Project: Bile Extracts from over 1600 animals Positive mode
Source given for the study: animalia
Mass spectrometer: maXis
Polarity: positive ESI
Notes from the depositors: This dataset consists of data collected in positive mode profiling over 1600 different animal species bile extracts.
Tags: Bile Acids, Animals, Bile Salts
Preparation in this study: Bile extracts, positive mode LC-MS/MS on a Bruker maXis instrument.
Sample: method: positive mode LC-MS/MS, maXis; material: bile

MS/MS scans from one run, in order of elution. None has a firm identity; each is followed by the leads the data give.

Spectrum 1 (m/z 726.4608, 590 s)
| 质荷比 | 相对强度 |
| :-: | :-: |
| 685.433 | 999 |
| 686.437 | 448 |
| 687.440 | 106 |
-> Formula candidates: C35H68NO14+ (95% of fragment height). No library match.

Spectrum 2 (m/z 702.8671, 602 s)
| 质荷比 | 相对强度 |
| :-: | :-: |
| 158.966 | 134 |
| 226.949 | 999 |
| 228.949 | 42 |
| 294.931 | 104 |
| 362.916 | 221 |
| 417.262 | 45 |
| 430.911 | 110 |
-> Probably not a sample metabolite as such: salt cluster ion, C10O10F15Na6+. Confidence 0.64.

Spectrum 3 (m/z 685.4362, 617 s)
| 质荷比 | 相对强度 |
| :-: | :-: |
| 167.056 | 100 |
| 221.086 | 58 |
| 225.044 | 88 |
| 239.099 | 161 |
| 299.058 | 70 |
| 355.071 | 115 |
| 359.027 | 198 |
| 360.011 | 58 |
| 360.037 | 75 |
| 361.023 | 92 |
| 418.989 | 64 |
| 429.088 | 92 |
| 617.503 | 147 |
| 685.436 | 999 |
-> Likely siloxane background ion. This scan alone may not settle the call. Confidence 0.91.

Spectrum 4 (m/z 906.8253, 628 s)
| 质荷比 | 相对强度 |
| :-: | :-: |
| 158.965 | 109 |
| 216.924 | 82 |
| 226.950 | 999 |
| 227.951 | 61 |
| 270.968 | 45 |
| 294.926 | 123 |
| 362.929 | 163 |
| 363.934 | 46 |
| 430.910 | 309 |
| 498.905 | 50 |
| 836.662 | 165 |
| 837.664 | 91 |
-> Probably not a sample metabolite as such: salt cluster ion, C13H13O26Na14+. This scan alone may not settle the call. Confidence 0.88.

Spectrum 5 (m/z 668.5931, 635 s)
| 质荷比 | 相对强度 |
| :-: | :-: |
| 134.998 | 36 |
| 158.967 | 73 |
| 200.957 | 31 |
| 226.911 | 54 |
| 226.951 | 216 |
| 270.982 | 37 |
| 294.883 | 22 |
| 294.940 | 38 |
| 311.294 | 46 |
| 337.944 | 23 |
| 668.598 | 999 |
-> Composition C42H79NNaO3+; not identified further. Another ion of the same compound would help confirm this.

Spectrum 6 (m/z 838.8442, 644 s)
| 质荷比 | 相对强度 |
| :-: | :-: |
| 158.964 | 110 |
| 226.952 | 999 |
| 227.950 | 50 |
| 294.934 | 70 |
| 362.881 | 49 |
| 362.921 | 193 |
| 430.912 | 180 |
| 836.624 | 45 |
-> Probably not a sample metabolite as such: salt cluster ion, C12H8O20F6Na11+. Confidence 0.89.

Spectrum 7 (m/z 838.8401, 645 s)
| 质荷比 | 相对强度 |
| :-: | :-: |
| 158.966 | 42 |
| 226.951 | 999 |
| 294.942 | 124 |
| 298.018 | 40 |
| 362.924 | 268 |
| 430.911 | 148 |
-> Probably not a sample metabolite as such: salt cluster ion, C12H8O20F6Na11+. Confidence 0.89.

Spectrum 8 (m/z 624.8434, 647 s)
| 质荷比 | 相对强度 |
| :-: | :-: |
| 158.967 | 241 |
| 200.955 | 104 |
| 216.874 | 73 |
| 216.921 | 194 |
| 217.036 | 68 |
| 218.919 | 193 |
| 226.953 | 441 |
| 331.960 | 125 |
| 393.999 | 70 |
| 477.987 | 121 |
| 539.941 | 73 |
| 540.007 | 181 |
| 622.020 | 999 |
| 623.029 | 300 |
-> Likely inorganic or metal-containing ion. This scan alone may not settle the call. Confidence 0.50.

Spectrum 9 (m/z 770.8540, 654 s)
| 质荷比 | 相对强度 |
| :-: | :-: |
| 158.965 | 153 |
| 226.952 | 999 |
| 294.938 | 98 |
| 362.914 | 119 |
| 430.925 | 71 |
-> Probably not a sample metabolite as such: salt cluster ion, C11H7O18F6Na10+. Confidence 0.90.

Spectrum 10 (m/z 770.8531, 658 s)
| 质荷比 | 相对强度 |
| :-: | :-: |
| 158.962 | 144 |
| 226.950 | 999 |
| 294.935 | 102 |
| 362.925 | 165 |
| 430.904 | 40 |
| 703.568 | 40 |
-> Probably not a sample metabolite as such: salt cluster ion, C11H7O18F6Na10+. Confidence 0.90.

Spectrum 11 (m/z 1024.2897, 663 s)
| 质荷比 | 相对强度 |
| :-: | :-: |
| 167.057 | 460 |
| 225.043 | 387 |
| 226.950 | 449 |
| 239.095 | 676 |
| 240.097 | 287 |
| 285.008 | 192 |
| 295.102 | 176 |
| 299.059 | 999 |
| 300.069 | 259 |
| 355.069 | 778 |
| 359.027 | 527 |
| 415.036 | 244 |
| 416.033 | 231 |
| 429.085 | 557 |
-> Likely siloxane background ion. This scan alone may not settle the call. Confidence 0.93.

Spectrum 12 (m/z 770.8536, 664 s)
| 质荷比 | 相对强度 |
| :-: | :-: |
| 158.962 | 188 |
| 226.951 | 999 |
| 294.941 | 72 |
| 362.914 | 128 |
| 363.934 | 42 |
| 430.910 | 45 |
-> Probably not a sample metabolite as such: salt cluster ion, C11H7O18F6Na10+. Confidence 0.90.

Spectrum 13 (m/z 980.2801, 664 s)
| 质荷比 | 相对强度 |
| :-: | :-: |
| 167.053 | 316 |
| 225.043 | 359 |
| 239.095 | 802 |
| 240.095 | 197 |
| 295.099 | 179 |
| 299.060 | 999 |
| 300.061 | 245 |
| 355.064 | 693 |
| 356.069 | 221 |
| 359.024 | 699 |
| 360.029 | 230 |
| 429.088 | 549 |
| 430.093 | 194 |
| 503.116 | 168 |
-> Likely siloxane background ion. Confidence 0.95.

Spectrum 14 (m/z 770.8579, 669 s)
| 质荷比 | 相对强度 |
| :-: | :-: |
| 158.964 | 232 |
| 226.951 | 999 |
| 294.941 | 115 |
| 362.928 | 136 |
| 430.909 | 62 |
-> Probably not a sample metabolite as such: salt cluster ion, C11H7O18F6Na10+. Confidence 0.90.

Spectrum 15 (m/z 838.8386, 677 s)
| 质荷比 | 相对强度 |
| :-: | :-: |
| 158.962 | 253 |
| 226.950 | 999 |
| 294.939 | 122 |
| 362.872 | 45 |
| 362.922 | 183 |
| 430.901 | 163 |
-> Probably not a sample metabolite as such: salt cluster ion, C12H8O20F6Na11+. Confidence 0.89.
